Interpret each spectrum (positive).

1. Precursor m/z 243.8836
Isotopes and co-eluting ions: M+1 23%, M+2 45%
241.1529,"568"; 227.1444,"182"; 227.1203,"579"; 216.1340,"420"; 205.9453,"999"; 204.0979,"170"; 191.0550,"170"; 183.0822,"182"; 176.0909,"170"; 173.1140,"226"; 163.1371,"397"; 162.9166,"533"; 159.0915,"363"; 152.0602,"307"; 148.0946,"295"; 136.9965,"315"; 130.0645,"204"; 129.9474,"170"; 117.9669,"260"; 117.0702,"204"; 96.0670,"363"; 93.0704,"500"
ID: No annotation. Elutes at 9.1 min. Energy setting: 15.

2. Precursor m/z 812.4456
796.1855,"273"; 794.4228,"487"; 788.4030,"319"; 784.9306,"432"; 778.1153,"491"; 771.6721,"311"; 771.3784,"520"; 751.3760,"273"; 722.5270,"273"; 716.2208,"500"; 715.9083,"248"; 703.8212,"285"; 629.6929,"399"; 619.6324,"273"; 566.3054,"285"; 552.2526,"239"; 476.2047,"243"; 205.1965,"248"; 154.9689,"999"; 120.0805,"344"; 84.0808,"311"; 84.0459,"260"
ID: No annotation. The spectrum may be mixed. Elutes at 7.1 min. Energy setting: 15.

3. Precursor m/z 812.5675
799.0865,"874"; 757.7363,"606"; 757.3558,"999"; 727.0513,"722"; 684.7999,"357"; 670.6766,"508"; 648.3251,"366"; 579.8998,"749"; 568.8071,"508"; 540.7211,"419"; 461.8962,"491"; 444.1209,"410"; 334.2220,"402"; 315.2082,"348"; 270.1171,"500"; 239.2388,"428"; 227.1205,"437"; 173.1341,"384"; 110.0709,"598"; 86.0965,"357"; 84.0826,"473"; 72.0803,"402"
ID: No annotation. The spectrum may be mixed. Elutes at 7.5 min. Energy setting: 15.

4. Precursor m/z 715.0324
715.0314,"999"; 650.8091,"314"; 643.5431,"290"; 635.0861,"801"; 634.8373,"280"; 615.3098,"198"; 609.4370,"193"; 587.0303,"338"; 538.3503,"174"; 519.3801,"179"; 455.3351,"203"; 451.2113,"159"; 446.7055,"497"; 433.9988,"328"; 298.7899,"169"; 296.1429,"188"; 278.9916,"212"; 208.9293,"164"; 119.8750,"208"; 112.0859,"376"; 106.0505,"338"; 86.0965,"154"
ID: Not annotated. The spectrum may be mixed. Elutes at 8.2 min. Energy setting: 15.

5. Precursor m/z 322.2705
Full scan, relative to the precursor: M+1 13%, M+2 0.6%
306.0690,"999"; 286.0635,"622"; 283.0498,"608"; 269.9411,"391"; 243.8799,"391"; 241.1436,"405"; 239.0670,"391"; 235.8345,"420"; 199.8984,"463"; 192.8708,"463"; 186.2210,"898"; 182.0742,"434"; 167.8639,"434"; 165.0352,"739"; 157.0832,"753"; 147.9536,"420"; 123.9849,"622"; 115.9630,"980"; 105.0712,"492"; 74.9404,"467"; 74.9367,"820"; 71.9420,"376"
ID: Unknown. Elutes at 8.8 min. Energy setting: 15.

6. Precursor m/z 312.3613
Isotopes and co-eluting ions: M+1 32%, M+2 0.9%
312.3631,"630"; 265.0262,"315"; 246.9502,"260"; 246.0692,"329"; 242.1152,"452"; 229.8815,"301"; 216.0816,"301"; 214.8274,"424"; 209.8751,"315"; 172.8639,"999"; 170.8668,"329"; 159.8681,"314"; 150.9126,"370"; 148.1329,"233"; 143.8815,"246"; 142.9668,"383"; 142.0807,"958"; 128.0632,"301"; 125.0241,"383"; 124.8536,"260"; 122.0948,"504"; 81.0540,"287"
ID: Not annotated. Elutes at 8.7 min. Energy setting: 15.

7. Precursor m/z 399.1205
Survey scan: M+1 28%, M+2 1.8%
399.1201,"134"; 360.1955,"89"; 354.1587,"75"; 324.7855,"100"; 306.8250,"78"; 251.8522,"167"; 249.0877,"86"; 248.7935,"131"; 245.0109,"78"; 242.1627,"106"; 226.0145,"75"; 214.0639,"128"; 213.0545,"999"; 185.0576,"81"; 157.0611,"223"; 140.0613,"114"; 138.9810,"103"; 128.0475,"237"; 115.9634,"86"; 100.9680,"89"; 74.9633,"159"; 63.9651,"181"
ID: Tentative composition C25H19O5+. Class: Benzene and substituted derivatives. This scan alone may not settle the call. Estimated probability 0.73. Elutes at 8.0 min. Energy setting: 15.
Annotated peaks: 399.1201 C25H19O5+ (precursor); 214.0639 C13H10O3+•; 213.0545 C13H9O3+; 140.0613 C11H8+•
Structure candidates for C25H18O5 [M+H]+, most likely first: bis[4-(4-hydroxyphenoxy)phenyl]methanone, O=C(c1ccc(Oc2ccc(O)cc2)cc1)c1ccc(Oc2ccc(O)cc2)cc1 0.11; bis[4-hydroxy-2-(4-hydroxyphenyl)phenyl]methanone, O=C(c1ccc(O)cc1-c1ccc(O)cc1)c1ccc(O)cc1-c1ccc(O)cc1 0.05; bis[4-(3-hydroxyphenoxy)phenyl]methanone, O=C(c1ccc(Oc2cccc(O)c2)cc1)c1ccc(Oc2cccc(O)c2)cc1 0.04; other 0.80

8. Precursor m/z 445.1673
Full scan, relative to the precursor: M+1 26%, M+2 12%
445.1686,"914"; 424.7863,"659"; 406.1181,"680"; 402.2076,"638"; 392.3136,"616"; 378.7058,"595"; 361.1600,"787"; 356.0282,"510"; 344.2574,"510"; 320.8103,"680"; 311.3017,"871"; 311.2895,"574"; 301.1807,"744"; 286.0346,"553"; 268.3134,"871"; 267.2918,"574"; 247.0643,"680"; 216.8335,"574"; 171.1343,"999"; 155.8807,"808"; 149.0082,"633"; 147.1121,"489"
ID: Composition C26H31KO2P+; not identified further. Another ion of the same compound would help confirm this. Some main peaks are unassigned, so the spectrum may be mixed. Elutes at 9.7 min. Energy setting: 15.

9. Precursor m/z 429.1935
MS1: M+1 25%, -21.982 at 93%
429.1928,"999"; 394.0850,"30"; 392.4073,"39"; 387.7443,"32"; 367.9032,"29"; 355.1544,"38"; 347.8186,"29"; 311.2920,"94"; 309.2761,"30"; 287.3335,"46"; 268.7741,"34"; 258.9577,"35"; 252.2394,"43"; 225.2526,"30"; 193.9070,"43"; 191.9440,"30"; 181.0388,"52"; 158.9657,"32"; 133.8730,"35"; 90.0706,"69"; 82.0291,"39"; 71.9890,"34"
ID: Composition C26H31NaO2P+; not identified further. Another ion of the same compound would help confirm this. Elutes at 9.7 min. Energy setting: 15.

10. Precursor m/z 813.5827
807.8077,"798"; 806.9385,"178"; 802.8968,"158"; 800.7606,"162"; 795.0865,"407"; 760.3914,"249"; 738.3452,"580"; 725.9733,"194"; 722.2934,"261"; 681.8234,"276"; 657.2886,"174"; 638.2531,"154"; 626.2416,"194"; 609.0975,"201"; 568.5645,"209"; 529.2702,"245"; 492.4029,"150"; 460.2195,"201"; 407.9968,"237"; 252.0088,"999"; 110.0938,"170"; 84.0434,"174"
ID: Unassigned. The spectrum may be mixed. Elutes at 7.5 min. Energy setting: 15.

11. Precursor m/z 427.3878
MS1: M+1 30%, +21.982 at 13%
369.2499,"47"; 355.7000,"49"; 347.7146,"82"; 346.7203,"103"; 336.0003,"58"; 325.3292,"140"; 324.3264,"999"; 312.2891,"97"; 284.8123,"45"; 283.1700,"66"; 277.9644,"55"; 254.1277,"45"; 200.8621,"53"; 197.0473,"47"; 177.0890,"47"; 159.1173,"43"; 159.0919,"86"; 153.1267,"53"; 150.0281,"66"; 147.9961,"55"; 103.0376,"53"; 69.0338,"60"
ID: Formula candidates: C25H51N2O3+ (39% of fragment height). Elutes at 9.2 min. Energy setting: 15.

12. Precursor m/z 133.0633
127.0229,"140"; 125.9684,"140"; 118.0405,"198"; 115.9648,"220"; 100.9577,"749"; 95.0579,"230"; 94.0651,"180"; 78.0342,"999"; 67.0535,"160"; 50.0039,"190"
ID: Unknown. The spectrum may be mixed. Elutes at 9.1 min. Energy setting: 15.

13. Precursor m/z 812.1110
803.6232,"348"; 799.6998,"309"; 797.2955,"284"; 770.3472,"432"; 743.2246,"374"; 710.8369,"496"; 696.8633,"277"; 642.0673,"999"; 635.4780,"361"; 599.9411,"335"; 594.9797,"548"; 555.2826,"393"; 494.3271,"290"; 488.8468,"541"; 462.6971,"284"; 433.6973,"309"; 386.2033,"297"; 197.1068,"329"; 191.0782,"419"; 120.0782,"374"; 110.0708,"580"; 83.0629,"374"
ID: No confident match or formula. The spectrum may be mixed. Elutes at 7.2 min. Energy setting: 15.

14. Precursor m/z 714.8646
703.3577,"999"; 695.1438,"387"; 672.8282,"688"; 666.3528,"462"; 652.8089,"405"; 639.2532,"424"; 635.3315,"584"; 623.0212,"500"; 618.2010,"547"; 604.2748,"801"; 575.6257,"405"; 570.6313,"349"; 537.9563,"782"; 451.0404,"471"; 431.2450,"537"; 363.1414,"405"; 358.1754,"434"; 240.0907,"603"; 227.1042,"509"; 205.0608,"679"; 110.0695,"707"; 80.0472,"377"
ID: Likely multiply charged ion. Another ion of the same compound would help confirm this. Estimated probability 0.90. The spectrum may be mixed. Elutes at 7.6 min. Energy setting: 15.

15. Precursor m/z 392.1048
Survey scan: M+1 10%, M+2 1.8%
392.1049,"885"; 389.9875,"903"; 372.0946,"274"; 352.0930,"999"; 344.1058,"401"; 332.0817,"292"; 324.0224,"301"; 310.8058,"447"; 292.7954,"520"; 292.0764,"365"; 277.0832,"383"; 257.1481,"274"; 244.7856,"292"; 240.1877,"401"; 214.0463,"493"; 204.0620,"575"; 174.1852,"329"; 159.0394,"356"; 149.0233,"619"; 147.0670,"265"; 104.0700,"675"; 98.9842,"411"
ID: Unassigned. Elutes at 8.4 min. Energy setting: 15.

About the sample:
Acquired on: Waters SYNAPT G2-S
